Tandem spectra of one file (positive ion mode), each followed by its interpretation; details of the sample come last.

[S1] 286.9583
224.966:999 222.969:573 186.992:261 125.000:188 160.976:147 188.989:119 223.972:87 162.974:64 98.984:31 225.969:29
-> Composition C6H13Cl3O4P+; not identified further. What was isolated is the M+2 isotope of that ion. Elutes at 61 s.

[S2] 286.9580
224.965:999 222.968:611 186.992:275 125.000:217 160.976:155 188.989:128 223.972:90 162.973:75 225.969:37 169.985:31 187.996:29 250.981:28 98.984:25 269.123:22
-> Reads as inorganic or metal-containing ion. Elutes at 86 s.

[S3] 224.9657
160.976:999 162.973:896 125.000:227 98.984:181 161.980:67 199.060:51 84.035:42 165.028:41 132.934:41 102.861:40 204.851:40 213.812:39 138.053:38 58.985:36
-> Reads as inorganic or metal-containing ion. Elutes at 62 s.

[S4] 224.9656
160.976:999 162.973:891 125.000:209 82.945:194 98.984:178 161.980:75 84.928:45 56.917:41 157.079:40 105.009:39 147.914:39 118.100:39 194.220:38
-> Reads as inorganic or metal-containing ion. Elutes at 82 s.

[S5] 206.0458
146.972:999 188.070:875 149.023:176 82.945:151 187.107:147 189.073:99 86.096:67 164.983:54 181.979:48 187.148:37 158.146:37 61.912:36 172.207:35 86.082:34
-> Ion formula probably C5H13NNaO4S+. This spectrum alone may not be enough to confirm it. Elutes at 84 s.

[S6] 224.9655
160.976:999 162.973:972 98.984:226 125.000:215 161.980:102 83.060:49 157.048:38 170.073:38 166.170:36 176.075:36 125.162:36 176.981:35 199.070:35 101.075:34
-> Reads as inorganic or metal-containing ion. Elutes at 57 s.

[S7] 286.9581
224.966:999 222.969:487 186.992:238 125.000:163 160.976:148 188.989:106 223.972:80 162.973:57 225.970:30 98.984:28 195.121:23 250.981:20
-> Reads as inorganic or metal-containing ion. Elutes at 91 s.

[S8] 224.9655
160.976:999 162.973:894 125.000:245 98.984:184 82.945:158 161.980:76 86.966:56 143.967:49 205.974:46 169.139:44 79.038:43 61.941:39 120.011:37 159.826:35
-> Reads as inorganic or metal-containing ion. Elutes at 87 s.

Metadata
Source: Cladophora sp.
Instrument: LTQ Orbitrap
Material: seaweed tissue extract
Extract: ethyl acetate
Study: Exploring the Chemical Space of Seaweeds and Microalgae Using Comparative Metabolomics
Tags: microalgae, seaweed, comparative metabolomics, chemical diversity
